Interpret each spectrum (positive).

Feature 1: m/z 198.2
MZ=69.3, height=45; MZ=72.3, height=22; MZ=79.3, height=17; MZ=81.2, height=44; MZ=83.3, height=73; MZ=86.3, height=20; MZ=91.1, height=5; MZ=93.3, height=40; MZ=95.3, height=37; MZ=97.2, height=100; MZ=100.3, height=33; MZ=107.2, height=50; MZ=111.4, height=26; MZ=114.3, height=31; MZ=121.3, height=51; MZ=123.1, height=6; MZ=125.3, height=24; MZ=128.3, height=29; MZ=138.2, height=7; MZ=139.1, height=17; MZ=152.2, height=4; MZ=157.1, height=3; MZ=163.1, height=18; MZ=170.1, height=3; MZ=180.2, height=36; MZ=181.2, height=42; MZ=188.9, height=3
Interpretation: Tentative composition C12H24NO+. The call may need more than this one scan. It comes off at 895 s. Collision energy 35.

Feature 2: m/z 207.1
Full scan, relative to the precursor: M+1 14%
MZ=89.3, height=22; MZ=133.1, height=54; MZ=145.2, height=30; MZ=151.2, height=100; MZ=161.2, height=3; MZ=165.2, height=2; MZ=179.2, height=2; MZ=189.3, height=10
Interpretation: Tentative composition C11H15N2O2+. The call may need more than this one scan. It comes off at 873 s. Collision energy 35.

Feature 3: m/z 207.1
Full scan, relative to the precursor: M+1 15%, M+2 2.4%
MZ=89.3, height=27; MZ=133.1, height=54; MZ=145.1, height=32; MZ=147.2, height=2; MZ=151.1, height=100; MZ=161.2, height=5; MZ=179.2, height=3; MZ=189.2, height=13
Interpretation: Tentative composition C11H15N2O2+. The call may need more than this one scan. It comes off at 872 s. Collision energy 35.

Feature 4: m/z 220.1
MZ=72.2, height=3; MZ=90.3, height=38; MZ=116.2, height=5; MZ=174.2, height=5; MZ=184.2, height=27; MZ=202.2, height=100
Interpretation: Tentative composition C9H18NO5+. The call may need more than this one scan. It comes off at 899 s. Collision energy 35.

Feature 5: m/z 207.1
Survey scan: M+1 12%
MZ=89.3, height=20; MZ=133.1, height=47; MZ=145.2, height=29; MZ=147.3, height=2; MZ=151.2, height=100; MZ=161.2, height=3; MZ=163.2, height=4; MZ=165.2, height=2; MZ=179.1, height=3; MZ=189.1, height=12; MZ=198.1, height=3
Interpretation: Tentative composition C11H15N2O2+. The call may need more than this one scan. It comes off at 876 s. Collision energy 35.

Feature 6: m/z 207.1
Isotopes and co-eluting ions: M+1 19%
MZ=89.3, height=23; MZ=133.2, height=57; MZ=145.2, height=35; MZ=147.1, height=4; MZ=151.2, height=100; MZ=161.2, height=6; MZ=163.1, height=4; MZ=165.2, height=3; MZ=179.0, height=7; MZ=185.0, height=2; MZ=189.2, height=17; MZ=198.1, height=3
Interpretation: Tentative composition C11H15N2O2+. The call may need more than this one scan. It comes off at 880 s. Collision energy 35.

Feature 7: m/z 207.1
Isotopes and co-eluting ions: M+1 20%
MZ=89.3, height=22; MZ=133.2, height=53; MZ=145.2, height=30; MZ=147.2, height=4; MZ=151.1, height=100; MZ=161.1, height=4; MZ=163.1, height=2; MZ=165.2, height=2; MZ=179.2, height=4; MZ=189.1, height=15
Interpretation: Tentative composition C11H15N2O2+. The call may need more than this one scan. It comes off at 878 s. Collision energy 35.

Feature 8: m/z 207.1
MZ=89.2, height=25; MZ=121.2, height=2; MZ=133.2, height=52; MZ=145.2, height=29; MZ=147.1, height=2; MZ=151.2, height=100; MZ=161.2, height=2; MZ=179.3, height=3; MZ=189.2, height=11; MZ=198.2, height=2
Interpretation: Tentative composition C11H15N2O2+. The call may need more than this one scan. It comes off at 882 s. Collision energy 35.

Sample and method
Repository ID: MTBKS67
